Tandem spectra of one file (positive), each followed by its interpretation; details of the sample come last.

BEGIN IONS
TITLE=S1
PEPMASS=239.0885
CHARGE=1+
87.0446 13 C4H7O2+
89.0602 176 C4H9O2+
90.0637 9
107.0705 7 C4H11O3+
133.0859 74
134.0892 8
158.1541 24
177.1121 7
194.1006 16
239.0888 999 precursor
END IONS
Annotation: Ion formula probably C10H16NaO5+. The call may need more than this one scan. Elutes at 2.8 min.

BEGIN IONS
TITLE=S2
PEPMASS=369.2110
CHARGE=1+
87.0454 81
89.0602 667 C4H9O2+
103.0757 999 C5H11O2+
104.0801 75
117.0561 70
123.0933 94
133.0859 388
147.1014 224 C7H15O3+
213.0259 118
241.0182 270
END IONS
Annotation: Ion formula probably C16H33O9+. Another ion of the same compound would help confirm this. Elutes at 2.7 min.

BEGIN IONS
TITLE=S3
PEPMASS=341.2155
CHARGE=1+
87.0446 147 C4H7O2+
89.0602 836 C4H9O2+
103.0757 999 C5H11O2+
133.0860 446
147.1015 206 C7H15O3+
149.0710 183
177.1122 103 C8H17O4+
187.0079 174
192.0765 90
213.0236 474
END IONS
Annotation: C15H33O8+; most likely C15H32O8 as [M+H]+. No structure assigned. Likely class: Organooxygen compounds. Elutes at 2.7 min.
Candidates for C15H32O8 [M+H]+, with the chance of each: CC(O)COCCOCCOCCOCCOCCOCCO, p=8%; OCCCOCCOCCOCCOCCOCCOCCO, p=5%; COCCOCCOCCOCCOCCOCCOCCO, p=4%; none of these, p=83%

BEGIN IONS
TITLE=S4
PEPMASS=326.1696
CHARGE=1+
89.0602 228 C4H9O2+
133.0860 151
149.0709 374 C8H9N2O+
167.0814 220 C8H11N2O2+
175.0500 168 C9H7N2O2+
192.0766 999 C9H10N3O2+
193.0634 440 C12H7N3+•
207.1125 161 C11H15N2O2+
210.0871 723 C9H12N3O3+
250.1184 375 C12H16N3O3+
END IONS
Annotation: Ion formula probably C15H24N3O5+. Elutes at 2.8 min.

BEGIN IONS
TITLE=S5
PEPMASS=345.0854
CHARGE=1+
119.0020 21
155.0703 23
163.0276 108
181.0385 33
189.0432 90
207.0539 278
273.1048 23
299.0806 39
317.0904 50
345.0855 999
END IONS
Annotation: Precursor loses CO to 317.0904, CH2O2 to 299.0806. Elutes at 2.7 min.

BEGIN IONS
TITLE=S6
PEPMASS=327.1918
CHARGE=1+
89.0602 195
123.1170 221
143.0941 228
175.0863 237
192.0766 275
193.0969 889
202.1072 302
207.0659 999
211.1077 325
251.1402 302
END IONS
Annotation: Ranked ion formulas (unconfirmed): C16H27N2O5+, score 0.18. Fragments with one fitting formula: 123.1170 C9H15+, 89.0602 C4H9O2+. Elutes at 2.7 min.

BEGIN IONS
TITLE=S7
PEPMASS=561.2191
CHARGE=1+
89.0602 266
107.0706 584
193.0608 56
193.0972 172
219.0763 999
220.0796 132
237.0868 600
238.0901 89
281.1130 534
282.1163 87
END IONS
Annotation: The ion at 281.1130 would be the monomer if this is a proton-bound dimer. Ranked ion formulas (unconfirmed): C26H33N4O10+, score 0.10. Fragments with one fitting formula: 107.0706 C4H11O3+, 89.0602 C4H9O2+. Elutes at 2.8 min.

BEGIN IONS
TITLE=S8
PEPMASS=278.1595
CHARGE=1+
89.0601 47 C4H9O2+
111.0443 93 C6H7O2+
155.0701 630
156.0734 64
173.0807 372 C8H13O4+
174.0841 42
217.1068 70 C10H17O5+
236.0802 37
261.1329 999 C12H21O6+
262.1363 168
END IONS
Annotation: Tentatively 1,4,7,10-tetraoxacyclohexadecane-11,16-dione, O=C1CCCCC(=O)OCCOCCOCCO1 (C12H20O6, [M+NH4]+). Elutes at 2.7 min.
Candidates for C12H20O6 [M+NH4]+, with the chance of each: 1,4,7,10-tetraoxacyclohexadecane-11,16-dione, O=C1CCCCC(=O)OCCOCCOCCO1, p=61%; none of these, p=39%

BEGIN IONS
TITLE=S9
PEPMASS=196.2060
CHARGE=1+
83.0861 56 C6H11+ (*C1CCCCC1)
114.1280 187 C7H16N+ (*N(C)C1CCCCC1)
115.1313 16
196.2060 999 precursor
END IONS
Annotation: Likely N,N-Dicyclohexylmethylamine, CN(C1CCCCC1)C1CCCCC1 (C13H25N, [M+H]+). Elutes at 2.8 min.
Candidates for C13H25N [M+H]+, with the chance of each: N,N-Dicyclohexylmethylamine, CN(C1CCCCC1)C1CCCCC1, p=88%; N-hept-6-enylcyclohexanamine, C=CCCCCCNC1CCCCC1, p=5%; none of these, p=7%

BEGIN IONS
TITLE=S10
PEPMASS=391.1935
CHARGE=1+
149.0233 156 C8H5O3+
150.0267 17
155.0701 9
167.0336 16 C8H7O4+
345.1880 18 C15H30NaO7+
391.1936 999 precursor
END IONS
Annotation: C16H32NaO9+; most likely C16H32O9 as [M+Na]+. No structure assigned. Likely class: Carboxylic acids and derivatives. Another ion of the same compound would help confirm this. Elutes at 2.7 min.

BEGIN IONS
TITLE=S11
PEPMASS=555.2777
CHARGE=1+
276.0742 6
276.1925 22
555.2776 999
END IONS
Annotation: Likely COCCOCCOCCOCCOCCOCCOCCOCCOCCOCCOCCO (C23H48O12, [M+K]+). Likely class: Organooxygen compounds. Another ion of the same compound would help confirm this. Elutes at 2.8 min.

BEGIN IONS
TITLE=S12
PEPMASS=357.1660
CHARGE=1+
89.0602 106
103.0757 144 C5H11O2+
123.0919 999 C7H11N2+
124.0954 78
133.0859 63
149.0710 544 C8H9N2O+
166.0974 257 C8H12N3O+
192.0766 100 C9H10N3O2+
271.1550 65 C15H19N4O+
314.1609 140 C16H20N5O2+
END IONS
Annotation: Ion formula probably C17H21N6O3+. Elutes at 2.7 min.

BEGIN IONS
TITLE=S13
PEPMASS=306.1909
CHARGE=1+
89.0602 145 C4H9O2+
101.0602 304 C5H9O2+
111.0444 457 C6H7O2+
129.0547 337 C6H9O3+
147.0650 199 C6H11O4+
155.0702 783
173.0809 967 C8H13O4+
207.0662 269
217.1070 841 C10H17O5+
261.1333 999 C12H21O6+
END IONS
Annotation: Ion formula probably C14H28NO6+. This scan alone may not settle the call. Elutes at 2.7 min.

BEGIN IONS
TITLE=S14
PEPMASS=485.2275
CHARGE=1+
189.1003 10 C9H14N2NaO+
293.1376 30
294.1447 6
319.1165 116 C16H16N4NaO2+
320.1194 24
337.1630 21 C17H22N4NaO2+
338.1667 7
363.1428 127 C18H20N4NaO3+
364.1458 32
485.2272 999 precursor
END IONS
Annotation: C25H30N6NaO3+; most likely C25H30N6O3 as [M+Na]+. No structure assigned. Elutes at 2.8 min.

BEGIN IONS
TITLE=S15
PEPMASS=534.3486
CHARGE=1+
87.0446 79 C4H7O2+
89.0602 925 C4H9O2+
103.0758 999 C5H11O2+ (*CCOCCOC)
104.0790 63
133.0860 635
134.0894 46
147.1015 390 C7H15O3+ (*CCOCCOCCOC)
177.1120 208 C8H17O4+
517.3216 89 C23H49O12+
534.3474 42 precursor
END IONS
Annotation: Likely COCCOCCOCCOCCOCCOCCOCCOCCOCCOCCOCCO (C23H48O12, [M+NH4]+). Elutes at 2.8 min.
Candidates for C23H48O12 [M+NH4]+, with the chance of each: COCCOCCOCCOCCOCCOCCOCCOCCOCCOCCOCCO, p=77%; none of these, p=23%

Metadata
Sample origin: Homo sapiens
Acquired on: Q Exactive
Preparation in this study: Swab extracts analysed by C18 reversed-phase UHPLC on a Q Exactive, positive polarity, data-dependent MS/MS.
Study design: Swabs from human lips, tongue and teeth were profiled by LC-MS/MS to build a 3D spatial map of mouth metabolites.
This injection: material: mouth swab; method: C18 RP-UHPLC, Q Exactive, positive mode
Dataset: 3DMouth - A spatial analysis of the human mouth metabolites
